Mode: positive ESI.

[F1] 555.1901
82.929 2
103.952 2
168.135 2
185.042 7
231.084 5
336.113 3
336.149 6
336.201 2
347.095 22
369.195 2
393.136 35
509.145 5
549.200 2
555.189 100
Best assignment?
Mass differences fit C6H10O5 to 393.136, C12H20O10 to 231.084. No confident formula. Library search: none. RT = 2.3 min

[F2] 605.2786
83.967 5
132.155 5
147.044 12 C9H7O2+
201.037 68 C6H10NaO6+
333.079 100 C11H18NaO10+
335.091 11
355.745 6
459.184 14 C19H32NaO11+
477.195 13 C19H34NaO12+
489.191 18
573.255 12 C25H42NaO13+ (CH4O lost)
587.266 20 C26H44NaO13+ (H2O lost)
605.280 88 C26H46NaO14+ precursor
What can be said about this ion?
Tentative composition C26H46NaO14+. Another ion of the same compound would help confirm this. Confidence 0.53. RT = 4.3 min

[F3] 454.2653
85.029 3
93.070 4
95.086 5 C7H11+
99.081 4
111.081 24 C7H11O+
115.039 3
123.081 16 C8H11O+
139.075 100 C8H11O2+
155.107 5 C9H15O2+
157.086 34 C8H13O3+
221.154 13 C14H21O2+
239.164 8 C14H23O3+
Best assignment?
Likely formula C20H36O10 ([M+NH4]+, ion C20H40NO10+). Confidence 0.84. RT = 4.5 min

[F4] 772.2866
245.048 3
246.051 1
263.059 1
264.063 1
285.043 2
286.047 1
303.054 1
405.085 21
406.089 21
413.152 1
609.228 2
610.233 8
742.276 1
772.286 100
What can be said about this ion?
Likely formula C37H48O16 ([M+Na]+, ion C37H48NaO16+). The selected precursor is its M+1 isotope peak. Confidence 0.73. RT = 4.7 min

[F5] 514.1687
185.042 2
205.047 11 C9H10NaO4+
261.058 3 C8H14NaO8+
305.099 2 C14H18NaO6+
352.115 12 C18H19NNaO5+
367.100 50 C15H20NaO9+
408.126 2
514.168 100 C24H29NNaO10+ precursor
Identity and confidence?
Likely formula C24H29NO10 ([M+Na]+, ion C24H29NNaO10+). Class: Carboxylic acids and derivatives. Another ion of the same compound would help confirm this. Confidence 0.90. RT = 4.9 min

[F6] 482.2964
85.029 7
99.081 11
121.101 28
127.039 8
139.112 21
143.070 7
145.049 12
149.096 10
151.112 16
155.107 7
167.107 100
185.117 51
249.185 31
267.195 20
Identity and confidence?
Tentative formulas, best first: C22H44NO10+ 0.74. Top candidate: [M+NH4]+ of C22H40O10. Assuming C22H44NO10+: fragment formulas: 249.185 C16H25O2+, 185.117 C10H17O3+, 167.107 C10H15O2+, 155.107 C9H15O2+, 151.112 C10H15O+, 149.096 C10H13O+, 145.049 C6H9O4+, 143.070 C7H11O3+, 139.112 C9H15O+, 127.039 C6H7O3+, 121.101 C9H13+, 99.081 C6H11O+, 85.029 C4H5O2+. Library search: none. RT = 5.0 min

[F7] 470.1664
81.034 11 C5H5O+
91.055 30 C7H7+
115.054 14 C9H7+
116.062 7
117.070 13 C9H9+
128.062 19 C10H8+•
129.070 12 C10H9+
131.086 52 C10H11+
141.070 100 C11H9+
144.057 15 C10H8O+•
145.065 22 C10H9O+
159.080 37 C11H11O+
169.065 9 C12H9O+
187.075 24 C12H11O2+
Which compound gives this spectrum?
Likely formula C21H24O11 ([M+NH4]+, ion C21H28NO11+). Another ion of the same compound would help confirm this. Confidence 0.75. RT = 5.0 min

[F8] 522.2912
109.102 7 C8H13+
119.086 20 C9H11+
127.039 84 C6H7O3+
127.112 11 C8H15O+
128.042 25
133.101 9 C10H13+
135.117 28 C10H15+
147.044 100 C9H7O2+
148.047 57
165.055 8 C9H9O3+
203.179 36 C15H23+
221.190 38 C15H25O+
395.097 7
396.100 24
Best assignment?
Tentative composition C24H44NO11+. Confidence 0.59. RT = 5.1 min

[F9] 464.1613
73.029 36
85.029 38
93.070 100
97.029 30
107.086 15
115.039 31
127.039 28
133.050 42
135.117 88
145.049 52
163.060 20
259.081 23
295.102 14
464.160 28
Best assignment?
By mass alone: 135.117 C10H15+, 115.039 C5H7O3+, 107.086 C8H11+, 97.029 C5H5O2+, 93.070 C7H9+, 85.029 C4H5O2+, 73.029 C3H5O2+. Tentative formulas, best first: C25H23FN3O5+ 0.11. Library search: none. RT = 5.2 min

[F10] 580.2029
97.029 17 C5H5O2+
109.029 6 C6H5O2+
127.039 9 C6H7O3+
135.117 7 C10H15+
180.077 6
187.039 12 C11H7O3+
191.071 28 C11H11O3+
192.078 100 C11H12O3+•
336.016 11
336.057 19 C11H14NO11+
341.102 48 C19H17O6+
353.101 38 C20H17O6+
371.113 69 C20H19O7+
413.940 6
What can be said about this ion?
Likely formula C27H30O13 ([M+NH4]+, ion C27H34NO13+). Confidence 0.89. RT = 5.3 min

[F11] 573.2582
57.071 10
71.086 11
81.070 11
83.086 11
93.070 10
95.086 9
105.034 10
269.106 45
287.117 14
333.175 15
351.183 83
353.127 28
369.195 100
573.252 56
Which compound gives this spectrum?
By mass alone: 95.086 C7H11+, 93.070 C7H9+, 83.086 C6H11+, 81.070 C6H9+, 71.086 C5H11+, 57.071 C4H9+. Tentative formulas, best first: C24H45O13S+ 0.22. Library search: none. RT = 5.7 min

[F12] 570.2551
79.055 34 C6H7+
81.034 100 C5H5O+
91.055 55 C7H7+
105.070 36 C8H9+
107.050 43 C7H7O+
117.070 48 C9H9+
129.070 49 C10H9+
131.085 47 C10H11+
133.065 32 C9H9O+
141.070 34 C11H9+
143.086 50 C11H11+
145.065 32 C10H9O+
155.085 62 C12H11+
181.101 33 C14H13+
Best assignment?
Likely formula C27H36O12 ([M+NH4]+, ion C27H40NO12+). Confidence 0.80. RT = 6.0 min

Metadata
Source: Helianthus tuberosus
MS platform: Orbitrap Fusion
Material: stem
Setting: botanical garden, adult live plants
Title: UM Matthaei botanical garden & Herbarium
